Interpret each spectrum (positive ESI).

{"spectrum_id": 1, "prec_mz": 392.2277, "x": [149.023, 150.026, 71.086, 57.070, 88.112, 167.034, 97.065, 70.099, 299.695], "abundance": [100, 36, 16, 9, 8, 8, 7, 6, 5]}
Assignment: Tentative composition C18H34NO8+. This spectrum alone may not be enough to confirm it. The spectrum may be mixed. Observed at 9.4 min. Energy setting: 30.
Peak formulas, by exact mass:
167.034 = C8H7O4+
149.023 = C8H5O3+
97.065 = C6H9O+
71.086 = C5H11+
57.070 = C4H9+

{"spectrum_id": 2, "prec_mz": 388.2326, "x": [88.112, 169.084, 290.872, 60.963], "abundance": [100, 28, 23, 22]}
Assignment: Tentative composition C19H34NO7+. Another ion of the same compound would help confirm this. The spectrum may be mixed. Observed at 9.4 min. Energy setting: 30.
Peak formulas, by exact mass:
88.112 = C5H14N+

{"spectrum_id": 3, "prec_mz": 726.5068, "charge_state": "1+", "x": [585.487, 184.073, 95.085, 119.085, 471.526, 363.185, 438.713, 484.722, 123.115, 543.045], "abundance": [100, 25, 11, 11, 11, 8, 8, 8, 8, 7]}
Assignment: Tentative composition C40H73NO8P+. Likely class: Glycerophospholipids. Observed at 9.4 min. Energy setting: 30.
Peak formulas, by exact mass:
585.487 = C38H65O4+
184.073 = C5H15NO4P+
119.085 = C9H11+
95.085 = C7H11+

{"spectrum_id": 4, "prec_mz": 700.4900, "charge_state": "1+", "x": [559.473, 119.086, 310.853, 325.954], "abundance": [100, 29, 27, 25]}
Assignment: Tentative composition C38H71NO8P+. Observed at 9.4 min. Energy setting: 30.
Peak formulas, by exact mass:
119.086 = C9H11+

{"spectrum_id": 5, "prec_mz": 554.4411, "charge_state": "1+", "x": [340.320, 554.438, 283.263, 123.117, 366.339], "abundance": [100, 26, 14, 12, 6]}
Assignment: Ion formula C32H60NO6+; adduct and structure open. Likely class: Fatty Acyls. This scan alone may not settle the call. Observed at 9.5 min. Energy setting: 30.
Peak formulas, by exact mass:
554.438 = C32H60NO6+ precursor
340.320 = C21H42NO2+
283.263 = C18H35O2+
123.117 = C9H15+

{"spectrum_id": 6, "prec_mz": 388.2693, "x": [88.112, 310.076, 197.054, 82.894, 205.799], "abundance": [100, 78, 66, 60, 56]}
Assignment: Tentative composition C20H38NO6+. Another ion of the same compound would help confirm this. Some main peaks are unassigned, so the spectrum may be mixed. The spectrum may be mixed. Observed at 9.5 min. Energy setting: 30.

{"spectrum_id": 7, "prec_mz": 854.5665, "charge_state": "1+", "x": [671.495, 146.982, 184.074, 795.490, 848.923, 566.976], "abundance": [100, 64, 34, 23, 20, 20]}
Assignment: Ion C48H82NNaO8P+, likely [M+Na]+ of C48H82NO8P; structure open. Likely class: Glycerophospholipids. Observed at 9.5 min. Energy setting: 30.
Peak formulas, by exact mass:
146.982 = C2H5NaO4P+

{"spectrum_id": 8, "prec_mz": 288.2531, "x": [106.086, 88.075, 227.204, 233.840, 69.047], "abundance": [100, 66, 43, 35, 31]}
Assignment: Tentatively Lauryl diethanolamide, CCCCCCCCCCCC(=O)N(CCO)CCO or a related isomer (C16H33NO3, [M+H]+). Likely class: Fatty Acyls. The spectrum may be mixed. Observed at 9.5 min. Energy setting: 30.
Chance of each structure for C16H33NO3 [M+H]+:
Lauryl diethanolamide, CCCCCCCCCCCC(=O)N(CCO)CCO 0.32
other 0.68
Peak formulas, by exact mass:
106.086 = C4H12NO2+
88.075 = C4H10NO+

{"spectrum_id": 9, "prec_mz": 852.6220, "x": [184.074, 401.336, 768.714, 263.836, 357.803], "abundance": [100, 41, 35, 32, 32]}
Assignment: Tentative composition C47H87N3O8P+. Another ion of the same compound would help confirm this. Observed at 9.5 min. Energy setting: 30.

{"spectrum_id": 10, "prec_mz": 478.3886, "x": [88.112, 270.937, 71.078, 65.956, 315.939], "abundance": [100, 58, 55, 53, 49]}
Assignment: Tentative composition C29H52NO4+. Some main peaks are unassigned, so the spectrum may be mixed. The spectrum may be mixed. Observed at 9.5 min. Energy setting: 30.

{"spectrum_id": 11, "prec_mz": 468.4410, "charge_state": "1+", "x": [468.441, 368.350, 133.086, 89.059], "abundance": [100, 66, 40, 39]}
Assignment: Ion formula C29H58NO3+; adduct and structure open. Observed at 9.5 min. Energy setting: 30.

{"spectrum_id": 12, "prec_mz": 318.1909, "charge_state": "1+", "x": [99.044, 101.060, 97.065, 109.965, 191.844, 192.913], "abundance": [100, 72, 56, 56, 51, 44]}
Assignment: Ion formula C15H28NO6+; adduct and structure open. This scan alone may not settle the call. Observed at 9.5 min. Energy setting: 30.
Peak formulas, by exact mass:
101.060 = C5H9O2+
99.044 = C5H7O2+
97.065 = C6H9O+

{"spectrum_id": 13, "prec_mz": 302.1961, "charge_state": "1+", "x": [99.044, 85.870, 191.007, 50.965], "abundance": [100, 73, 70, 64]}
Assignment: Tentative composition C15H28NO5+. Some main peaks are unassigned, so the spectrum may be mixed. Observed at 9.5 min. Energy setting: 30.

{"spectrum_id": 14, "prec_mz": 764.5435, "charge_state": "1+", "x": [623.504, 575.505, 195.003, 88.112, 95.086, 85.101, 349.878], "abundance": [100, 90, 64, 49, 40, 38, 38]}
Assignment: Tentative composition C40H79NO10P+. Observed at 9.5 min. Energy setting: 30.
Peak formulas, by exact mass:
623.504 = C37H70NO4P+•
95.086 = C7H11+
85.101 = C6H13+

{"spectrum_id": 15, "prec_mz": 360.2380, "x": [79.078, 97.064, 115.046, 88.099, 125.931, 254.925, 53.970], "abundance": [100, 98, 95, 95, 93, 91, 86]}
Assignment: Tentative composition C18H34NO6+. Another ion of the same compound would help confirm this. Some main peaks are unassigned, so the spectrum may be mixed. Observed at 9.5 min. Energy setting: 30.

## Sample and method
Sample origin: Caenorhabditis elegans
Acquired on: Thermo Orbitrap ID-X Tribrid
Time: day 1 adult
Medium: NGM plates with OP50, 51 mM NaCl
Genotype: osm-8(dr170) mutant
Method: positive mode lipidomics, C18
Material: whole worms (day 1 adults)
Run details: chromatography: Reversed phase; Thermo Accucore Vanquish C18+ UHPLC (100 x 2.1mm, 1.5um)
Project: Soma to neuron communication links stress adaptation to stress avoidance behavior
